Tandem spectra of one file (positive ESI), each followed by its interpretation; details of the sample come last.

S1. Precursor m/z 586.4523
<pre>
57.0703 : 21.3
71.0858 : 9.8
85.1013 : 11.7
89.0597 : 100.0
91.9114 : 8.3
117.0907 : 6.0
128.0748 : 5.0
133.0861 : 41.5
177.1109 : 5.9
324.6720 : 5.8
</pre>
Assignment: [M+NH4]+ of C29H60O10; a weak lead is CCCCCCCCCCCOCCOCCOCCOCCOCCOCCOCCOCCOCCO or something close to it. (p = 0.53). Elutes at 6.7 min.
Peak formulas, by exact mass: 133.0861 C6H13O3+; 117.0907 C6H13O2+; 89.0597 C4H9O2+; 85.1013 C6H13+; 71.0858 C5H11+; 57.0703 C4H9+
Structure candidates for C29H60O10 [M+NH4]+, most likely first: CCCCCCCCCCCOCCOCCOCCOCCOCCOCCOCCOCCOCCO: 53%; something else: 47%

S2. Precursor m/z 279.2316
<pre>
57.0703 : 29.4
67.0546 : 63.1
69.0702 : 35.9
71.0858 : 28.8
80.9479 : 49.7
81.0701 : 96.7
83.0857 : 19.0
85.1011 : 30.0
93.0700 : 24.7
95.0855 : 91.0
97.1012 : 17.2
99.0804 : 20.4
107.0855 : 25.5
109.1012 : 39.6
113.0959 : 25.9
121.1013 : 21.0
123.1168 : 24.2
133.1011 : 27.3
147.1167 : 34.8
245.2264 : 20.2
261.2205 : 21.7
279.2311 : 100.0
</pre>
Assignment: Tentatively the lipid FA 18:2;O (C18H32O3, [M+H-H2O]+). (p = 0.53). Elutes at 6.5 min.
Peak formulas, by exact mass: 279.2311 precursor; 261.2205 C18H29O+ loss of H2O; 147.1167 C11H15+; 133.1011 C10H13+; 123.1168 C9H15+; 121.1013 C9H13+; 113.0959 C7H13O+; 109.1012 C8H13+; 107.0855 C8H11+; 99.0804 C6H11O+; 97.1012 C7H13+; 95.0855 C7H11+; 93.0700 C7H9+; 85.1011 C6H13+; 83.0857 C6H11+; 81.0701 C6H9+; 71.0858 C5H11+; 69.0702 C5H9+; 67.0546 C5H7+; 57.0703 C4H9+

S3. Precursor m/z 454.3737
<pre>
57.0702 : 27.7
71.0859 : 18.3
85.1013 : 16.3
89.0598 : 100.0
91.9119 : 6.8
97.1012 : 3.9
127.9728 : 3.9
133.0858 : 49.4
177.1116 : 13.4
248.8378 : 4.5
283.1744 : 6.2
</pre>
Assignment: [M+NH4]+ of C23H48O7; a weak lead is CCCCCCCCCCCOCCOCCOCCOCCOCCOCCO or something close to it. (p = 0.66). Elutes at 6.7 min.
Peak formulas, by exact mass: 283.1744 C12H27O7+; 177.1116 C8H17O4+; 133.0858 C6H13O3+; 89.0598 C4H9O2+; 85.1013 C6H13+; 71.0859 C5H11+; 57.0702 C4H9+
Structure candidates for C23H48O7 [M+NH4]+, most likely first: CCCCCCCCCCCOCCOCCOCCOCCOCCOCCO: 66%; something else: 34%

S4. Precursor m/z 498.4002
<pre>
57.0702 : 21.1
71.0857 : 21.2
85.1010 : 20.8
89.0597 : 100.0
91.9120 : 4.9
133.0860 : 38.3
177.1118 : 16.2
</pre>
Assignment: [M+NH4]+ of C25H52O8; a weak lead is CCCCCCCCCCCOCCOCCOCCOCCOCCOCCOCCO or something close to it. Likely class: Organooxygen compounds. (p = 0.70). Elutes at 6.7 min.
Peak formulas, by exact mass: 177.1118 C8H17O4+; 133.0860 C6H13O3+; 89.0597 C4H9O2+; 85.1010 C6H13+; 71.0857 C5H11+; 57.0702 C4H9+
Structure candidates for C25H52O8 [M+NH4]+, most likely first: CCCCCCCCCCCOCCOCCOCCOCCOCCOCCOCCO: 70%; something else: 30%

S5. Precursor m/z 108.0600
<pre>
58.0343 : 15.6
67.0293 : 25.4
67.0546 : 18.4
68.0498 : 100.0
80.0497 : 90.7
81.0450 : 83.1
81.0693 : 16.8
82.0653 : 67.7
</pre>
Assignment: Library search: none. No confident formula. Elutes at 11.7 min.

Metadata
MS platform: Q Exactive
Method: C18 positive mode Q Exactive
Run type: blank
Dataset: ONR Primary - Human-Plasma
Accession: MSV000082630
